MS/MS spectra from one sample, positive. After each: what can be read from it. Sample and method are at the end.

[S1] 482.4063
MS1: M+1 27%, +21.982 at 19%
# s >25%
133.0863	89.0604	177.1125
# m 5-25%
283.1759 [C12H27O7+]	96.9645	149.1176	85.1018 [C6H13+]	57.0708 [C4H9+]	71.0863 [C5H11+]	220.9350	90.9774	80.9486	195.1236 [C8H19O5+]
# w <5%
107.0709 [C4H11O3+]	87.0812 [C5H11O+]	288.9222	357.1483	151.0969 [C6H15O4+]	164.9208	69.0707	109.1018	454.7195
Result: Likely formula C25H52O7 ([M+NH4]+, ion C25H56NO7+). (p = 0.87). It comes off at 173 s. Collision energy 27.5.
Ranked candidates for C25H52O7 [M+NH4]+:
  0.15 CCCCCCCCCCCCCOCCOCCOCCOCCOCCOCCO
  0.08 CCCCCCCCCCCC(C)OCCOCCOCCOCCOCCOCCO (in silico)
  0.77 none of these

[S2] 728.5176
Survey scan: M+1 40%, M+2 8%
# s >25%
135.1172	133.0863 [C6H13O3+]	89.0604 [C4H9O2+]
# m 5-25%
121.1016	191.1799 [C14H23+]	107.0861 [C8H11+]	83.0863 [C6H11+]	177.1124 [C8H17O4+]	149.1177	65.9614	107.0708 [C4H11O3+]	239.1492 [C10H23O6+]	149.1327	109.1016 [C8H13+]	283.1761 [C12H27O7+]	93.0706 [C7H9+]	95.0861 [C7H11+]	87.0447 [C4H7O2+]	57.0708 [C4H9+]	195.1235 [C8H19O5+]	69.0707 [C5H9+]
# w <5%
123.1173
Result: Ion formula probably C36H74NO13+. The call may need more than this one scan. (p = 0.81). It comes off at 169 s. Collision energy 27.5.
Ranked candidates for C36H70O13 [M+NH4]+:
  0.12 CCCCCCCCCC(=O)OCCOCCOCCOCCOCCOCCOCCOCCOCCOCCOC(=O)CCCCC
  0.08 CCCCC(CC)C(=O)OCCOCCOCCOCCOCCOCCOCCOCCOCCOCCOC(=O)C(CC)CCCC
  0.04 CCCCCCCC(=O)OCCOCCOCCOCCOCCOCCOCCOCCOCCOCCOC(=O)C(CC)CCCC
  0.76 none of these

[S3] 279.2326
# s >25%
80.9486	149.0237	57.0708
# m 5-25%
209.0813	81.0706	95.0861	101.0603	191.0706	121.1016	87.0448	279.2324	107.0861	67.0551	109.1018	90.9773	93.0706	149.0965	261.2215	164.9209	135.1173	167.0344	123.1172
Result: Ion formula C18H31O2+; adduct and structure open. This scan alone may not settle the call. Much of the strong signal is not assigned to this ion. The spectrum may be mixed. It comes off at 175 s. Collision energy 27.5.

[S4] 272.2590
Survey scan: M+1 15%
# s >25%
272.2590 [C16H34NO2+ precursor]
# m 5-25%
104.0712 [C4H10NO2+]	58.0660 [C3H8N+]
# w <5%
57.0707 [C4H9+]	71.0863 [C5H11+]	254.2491 [C16H32NO+ loss of H2O]	85.1018 [C6H13+]	244.2638 [C15H34NO+ loss of CO]	96.9652	90.9771	81.0705 [C6H9+]	95.0860 [C7H11+]	195.1383	96.9622	90.0555 [C3H8NO2+]	83.0863	109.1017	62.0609
Result: [M+H]+ of C16H33NO2; a weak lead is 2-(Dodecyldimethylammonio)acetate, CCCCCCCCCCCC[N+](C)(C)CC(=O)[O-] or something close to it. (p = 0.69). It comes off at 177 s. Collision energy 27.5.
Ranked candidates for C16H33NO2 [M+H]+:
  0.69 2-(Dodecyldimethylammonio)acetate, CCCCCCCCCCCC[N+](C)(C)CC(=O)[O-]
  0.31 none of these

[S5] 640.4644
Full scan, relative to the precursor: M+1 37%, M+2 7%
# s >25%
135.1172	89.0604 [C4H9O2+]	133.0863 [C6H13O3+]
# m 5-25%
121.1017	191.1799 [C14H23+]	107.0861 [C8H11+]	177.1126 [C8H17O4+]	149.1329	83.0863 [C6H11+]	95.0862 [C7H11+]	239.1497 [C10H23O6+]	109.1018 [C8H13+]	69.0707 [C5H9+]	283.1756 [C12H27O7+]	149.1177	195.1230 [C8H19O5+]	96.9634	93.0705 [C7H9+]
# w <5%
57.0708 [C4H9+]	107.0709 [C4H11O3+]	97.1018 [C7H13+]	151.0969
Result: Ion formula probably C32H66NO11+. The call may need more than this one scan. (p = 0.79). It comes off at 172 s. Collision energy 27.5.

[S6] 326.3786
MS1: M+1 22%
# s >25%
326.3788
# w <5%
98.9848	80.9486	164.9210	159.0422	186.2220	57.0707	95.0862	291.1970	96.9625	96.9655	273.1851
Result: Ion formula probably C22H48N+. It comes off at 173 s. Collision energy 27.5.

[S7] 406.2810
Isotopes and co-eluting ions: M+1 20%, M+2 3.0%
# s >25%
185.0812 [C9H13O4+]	129.0186 [C5H5O4+]
# m 5-25%
245.1389 [C12H21O5+]	96.9623	212.1187	96.9658	259.1542	157.0136 [C6H5O5+]
# w <5%
164.9209	80.9485	330.8326	213.0753	186.0862
Result: [M+NH4]+ of C20H36O7; a weak lead is CCCCCCOC(=O)C(O)(CC(=O)OCCCC)CC(=O)OCCCC or something close to it. Likely class: Carboxylic acids and derivatives. (p = 0.52). It comes off at 172 s. Collision energy 27.5.
Ranked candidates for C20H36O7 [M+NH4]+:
  0.41 CCCCCCOC(=O)C(O)(CC(=O)OCCCC)CC(=O)OCCCC
  0.07 CCCCCCOC(=O)CC(O)(CC(=O)OCCCC)C(=O)OCCCC (in silico)
  0.52 none of these

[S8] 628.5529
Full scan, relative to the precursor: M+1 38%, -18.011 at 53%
# s >25%
313.2744 [C19H37O3+]	133.0864	95.0862 [C7H11+]	83.0862 [C6H11+]	89.0605	109.1017 [C8H13+]
# m 5-25%
81.0706 [C6H9+]	575.5048 [C37H67O4+ loss of 2 H2O + NH3]	337.2744 [C21H37O3+]	71.0863 [C5H11+]	97.1019 [C7H13+]	57.0708 [C4H9+]	355.2857 [C21H39O4+]	245.2271 [C18H29+]	123.1174	288.9229	69.0707 [C5H9+]	67.0550 [C5H7+]	593.5143	85.1018 [C6H13+]	96.9651	155.1436 [C10H19O+]
Result: Ion formula probably C37H74NO6+. It comes off at 170 s. Collision energy 27.5.

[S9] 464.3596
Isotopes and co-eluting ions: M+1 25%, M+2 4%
# s >25%
135.1172	89.0604	133.0863	239.1494 [C10H23O6+]	195.1231 [C8H19O5+]	191.1799 [C14H23+]
# m 5-25%
121.1017	95.0862 [C7H11+]	83.0863 [C6H11+]	107.0861 [C8H11+]	151.0969 [C6H15O4+]	109.1018 [C8H13+]	153.1277 [C10H17O+]	149.1328	177.1126	69.0707 [C5H9+]	209.1906 [C14H25O+]	300.0629	125.0966 [C8H13O+]	93.0705 [C7H9+]	164.9209	57.0708 [C4H9+]
Result: Ion formula probably C24H50NO7+. The call may need more than this one scan. (p = 0.81). It comes off at 177 s. Collision energy 27.5.
Ranked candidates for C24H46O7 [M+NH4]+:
  0.48 Tetraethylene glycol di(2-ethylhexanoate), CCCCC(CC)C(=O)OCCOCCOCCOCCOC(=O)C(CC)CCCC
  0.03 2-[2-[2-(2-octanoyloxyethoxy)ethoxy]ethoxy]ethyl octanoate, CCCCCCCC(=O)OCCOCCOCCOCCOC(=O)CCCCCCC
  0.49 none of these

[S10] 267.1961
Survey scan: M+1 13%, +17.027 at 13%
# s >25%
98.9848	249.1855 [C16H25O2+ loss of H2O]	159.0421
# m 5-25%
81.0706 [C6H9+]	109.1018 [C8H13+]	96.9633	95.0861 [C7H11+]	267.1961 [C16H27O3+ precursor]	147.1170 [C11H15+]	133.1018 [C10H13+]	57.0708 [C4H9+]	121.1015	221.1902 [C15H25O+ loss of CH2O2]	213.1642 [C16H21+ loss of 3 H2O]	189.1644 [C14H21+ loss of C2H6O3]	231.1749 [C16H23O+ loss of 2 H2O]	203.1802 [C15H23+ loss of CH2O2 + H2O]	137.0600 [C8H9O2+]	67.0551 [C5H7+]	119.0860 [C9H11+]	107.0862 [C8H11+]	69.0707 [C5H9+]
Result: Ion formula C16H27O3+; adduct and structure open. (p = 0.96). It comes off at 170 s. Collision energy 27.5.

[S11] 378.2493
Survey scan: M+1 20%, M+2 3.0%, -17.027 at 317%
# s >25%
185.0813 [C9H13O4+]	129.0187 [C5H5O4+]
# m 5-25%
96.9644	245.1391 [C12H21O5+]	157.0136 [C6H5O5+]	57.0708 [C4H9+]	164.9210	259.1545 [C13H23O5+]	89.0604 [C4H9O2+]
# w <5%
189.0760 [C8H13O5+]	71.0864 [C5H11+]	203.0920	147.0292	224.8766	151.0972	364.2611	364.3665
Result: Likely Tributyl citrate, CCCCOC(=O)CC(O)(CC(=O)OCCCC)C(=O)OCCCC (C18H32O7, [M+NH4]+). (p = 0.72). It comes off at 174 s. Collision energy 27.5.
Ranked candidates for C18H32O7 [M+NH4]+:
  0.72 Tributyl citrate, CCCCOC(=O)CC(O)(CC(=O)OCCCC)C(=O)OCCCC
  0.05 tris(2-methylpropyl) 2-hydroxypropane-1,2,3-tricarboxylate, CC(C)COC(=O)CC(O)(CC(=O)OCC(C)C)C(=O)OCC(C)C
  0.03 dibutyl 2-(1-butylperoxyethenyl)-2-hydroxybutanedioate, C=C(OOCCCC)C(O)(CC(=O)OCCCC)C(=O)OCCCC
  0.20 none of these

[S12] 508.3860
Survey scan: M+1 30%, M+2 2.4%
# s >25%
135.1172	89.0604 [C4H9O2+]	133.0863 [C6H13O3+]	195.1231 [C8H19O5+]
# m 5-25%
191.1799 [C14H23+]	121.1017	107.0861 [C8H11+]	239.1494 [C10H23O6+]	177.1126 [C8H17O4+]	283.1755 [C12H27O7+]	95.0862 [C7H11+]	151.0969 [C6H15O4+]	109.1018 [C8H13+]	149.1329	83.0863 [C6H11+]	153.1279 [C10H17O+]	149.1175	209.1904 [C14H25O+]	69.0707 [C5H9+]	107.0708 [C4H11O3+]
# w <5%
93.0705 [C7H9+]	125.0965 [C8H13O+]
Result: Likely formula C26H50O8 ([M+NH4]+, ion C26H54NO8+). (p = 0.78). It comes off at 177 s. Collision energy 27.5.

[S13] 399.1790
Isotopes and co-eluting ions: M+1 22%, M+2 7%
# s >25%
57.0708 [C4H9+]	80.9486	101.0966 [C6H13O+]	199.0733 [C8H16KO3+]	83.0862 [C6H11+]	96.9654	71.0863 [C5H11+]	96.9622	296.2957
# m 5-25%
143.0109 [C4H8KO3+]	69.0706 [C5H9+]	95.0861 [C7H11+]	164.9210	81.0706 [C6H9+]	161.1331 [C12H17+]	87.0812 [C5H11O+]	101.0603 [C5H9O2+]	147.0655 [C6H11O4+]	55.0551 [C4H7+]	119.1073 [C6H15O2+]	283.0149	109.1021 [C8H13+]
Result: Likely Tributyl citrate, CCCCOC(=O)CC(O)(CC(=O)OCCCC)C(=O)OCCCC (C18H32O7, [M+K]+). Likely class: Carboxylic acids and derivatives. This ion alone may not settle the call. (p = 0.77). It comes off at 170 s. Collision energy 27.5.

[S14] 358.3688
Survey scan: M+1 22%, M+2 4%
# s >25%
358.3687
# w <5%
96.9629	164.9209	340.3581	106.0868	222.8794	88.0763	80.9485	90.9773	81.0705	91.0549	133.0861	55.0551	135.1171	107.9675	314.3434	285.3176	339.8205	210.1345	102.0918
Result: Ion formula C22H48NO2+; adduct and structure open. It comes off at 169 s. Collision energy 27.5.

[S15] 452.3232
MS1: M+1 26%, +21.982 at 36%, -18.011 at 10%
# s >25%
89.0604 [C4H9O2+]	163.1332 [C8H19O3+]	145.1226 [C8H17O2+]	133.0863 [C6H13O3+]	155.0705 [C8H11O3+]	65.9187
# m 5-25%
217.1078 [C10H17O5+]	239.1494 [C10H23O6+]	149.1175	96.9634	71.0863 [C5H11+]	317.1963	107.0708 [C4H11O3+]	261.1341	57.0707 [C4H9+]	65.9168	173.0812 [C8H13O4+]	101.0966 [C6H13O+]	157.0860 [C8H13O3+]	255.1595	111.0445 [C6H7O2+]	107.9673
Result: Likely Bis[2-(2-butoxyethoxy)ethyl] hexandioate, CCCCOCCOCCOC(=O)CCCCC(=O)OCCOCCOCCCC (C22H42O8, [M+NH4]+). (p = 0.71). It comes off at 171 s. Collision energy 27.5.
Ranked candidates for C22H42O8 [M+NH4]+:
  0.71 Bis[2-(2-butoxyethoxy)ethyl] hexandioate, CCCCOCCOCCOC(=O)CCCCC(=O)OCCOCCOCCCC
  0.29 none of these

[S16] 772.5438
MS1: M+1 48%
# s >25%
135.1172	133.0863 [C6H13O3+]	89.0604 [C4H9O2+]	107.0861 [C8H11+]
# m 5-25%
121.1016	191.1798 [C14H23+]	177.1126 [C8H17O4+]	149.1176	83.0863 [C6H11+]	149.1329	93.0706 [C7H9+]	109.1018 [C8H13+]	69.0707 [C5H9+]	107.0707 [C4H11O3+]	239.1491	283.1757 [C12H27O7+]	95.0861 [C7H11+]
# w <5%
87.0446 [C4H7O2+]	57.0708	96.9654	87.0811	91.0548
Result: Ion formula probably C38H78NO14+. The call may need more than this one scan. (p = 0.80). It comes off at 169 s. Collision energy 27.5.

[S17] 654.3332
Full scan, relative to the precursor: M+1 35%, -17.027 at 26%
# s >25%
581.2443 [C29H43O8P2+ loss of C4H11N]	525.1816 [C25H35O8P2+]	637.3066 [C33H51O8P2+ loss of NH3]
# m 5-25%
339.2900 [C21H39O3+]	393.0864	95.0862 [C7H11+]	57.0707 [C4H9+]	81.0706 [C6H9+]	96.9629	469.1202 [C21H27O8P2+]
# w <5%
97.1019 [C7H13+]	135.1172	83.0862 [C6H11+]	109.1016 [C8H13+]	337.0252	355.2849	121.1015	245.2273	67.0550	641.3005	619.5298	601.5193
Result: Ion formula probably C33H54NO8P2+. The call may need more than this one scan. (p = 0.64). It comes off at 173 s. Collision energy 27.5.
Ranked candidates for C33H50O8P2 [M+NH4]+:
  0.30 CC(C)(C)c1ccc(OP2(=O)OCC3(CO2)COP(=O)(Oc2ccc(C(C)(C)C)cc2C(C)(C)C)OC3)c(C(C)(C)C)c1
  0.70 none of these

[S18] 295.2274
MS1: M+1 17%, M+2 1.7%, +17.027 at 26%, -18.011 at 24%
# s >25%
164.9210	137.0601 [C8H9O2+]	277.2169 [C18H29O2+ loss of H2O]	109.0653 [C7H9O+]	57.0708 [C4H9+]
# m 5-25%
81.0706 [C6H9+]	167.1435 [C11H19O+]	90.9773	83.0863 [C6H11+]	96.9224	71.0864 [C5H11+]	95.0863 [C7H11+]	119.0860 [C9H11+]	69.0707 [C5H9+]	259.2060 [C18H27O+ loss of 2 H2O]	165.0916 [C10H13O2+]	59.0501 [C3H7O+]	137.0965 [C9H13O+]	109.1017 [C8H13+]	121.1016	123.0810 [C8H11O+]	295.2274 [C18H31O3+ precursor]
Result: Likely formula C18H30O3 ([M+H]+, ion C18H31O3+). (p = 0.77). It comes off at 178 s. Collision energy 27.5.

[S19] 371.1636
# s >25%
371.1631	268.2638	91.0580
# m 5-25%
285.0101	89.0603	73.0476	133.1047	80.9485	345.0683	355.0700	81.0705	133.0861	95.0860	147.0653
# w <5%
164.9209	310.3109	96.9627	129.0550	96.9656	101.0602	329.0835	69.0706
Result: Low-mass fragments fit 129.0550 C6H9O3+, 101.0602 C5H9O2+, 95.0860 C7H11+, 89.0603 C4H9O2+, 81.0705 C6H9+, 69.0706 C5H9+. The spectrum may be mixed. It comes off at 171 s. Collision energy 27.5.

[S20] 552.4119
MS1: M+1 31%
# s >25%
135.1172	133.0863 [C6H13O3+]	89.0604 [C4H9O2+]
# m 5-25%
191.1798 [C14H23+]	121.1016	195.1232 [C8H19O5+]	107.0861 [C8H11+]	239.1495 [C10H23O6+]	83.0863 [C6H11+]	177.1125 [C8H17O4+]	109.1017 [C8H13+]	149.1329	95.0862 [C7H11+]	149.1175	93.0705 [C7H9+]	283.1758 [C12H27O7+]	151.0968 [C6H15O4+]	57.0708 [C4H9+]	69.0707 [C5H9+]	153.1277 [C10H17O+]
# w <5%
107.0708 [C4H11O3+]	209.1904 [C14H25O+]
Result: Ion formula probably C28H58NO9+. (p = 0.64). It comes off at 174 s. Collision energy 27.5.

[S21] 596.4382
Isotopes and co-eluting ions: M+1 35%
# s >25%
135.1172	89.0604 [C4H9O2+]	133.0863 [C6H13O3+]
# m 5-25%
191.1798 [C14H23+]	121.1016	107.0861 [C8H11+]	177.1126 [C8H17O4+]	83.0862 [C6H11+]	239.1492 [C10H23O6+]	149.1328	195.1230 [C8H19O5+]	149.1175	283.1756 [C12H27O7+]	95.0862 [C7H11+]	109.1017 [C8H13+]	93.0705 [C7H9+]	69.0707 [C5H9+]	151.0968 [C6H15O4+]	107.0708 [C4H11O3+]	96.9623
# w <5%
153.1277 [C10H17O+]	97.1019
Result: Ion formula probably C30H62NO10+. (p = 0.52). It comes off at 172 s. Collision energy 27.5.

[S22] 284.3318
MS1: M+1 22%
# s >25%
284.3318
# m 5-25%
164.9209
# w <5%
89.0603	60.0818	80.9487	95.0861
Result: Ion formula probably C19H42N+. The call may need more than this one scan. It comes off at 177 s. Collision energy 27.5.

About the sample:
Sample origin: Homo sapiens
Mass spectrometer: Thermo Q Exactive Orbitrap
Study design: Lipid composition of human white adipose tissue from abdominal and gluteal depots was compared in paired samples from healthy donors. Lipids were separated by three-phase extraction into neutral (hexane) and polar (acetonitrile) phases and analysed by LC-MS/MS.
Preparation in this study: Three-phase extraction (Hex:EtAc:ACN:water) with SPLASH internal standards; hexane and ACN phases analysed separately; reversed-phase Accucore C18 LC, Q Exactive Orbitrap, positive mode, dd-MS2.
Extract: hexane phase (neutral lipids)
Material: adipose tissue
Clinical group: healthy
This injection: sample source: Gluteal WAT
Study: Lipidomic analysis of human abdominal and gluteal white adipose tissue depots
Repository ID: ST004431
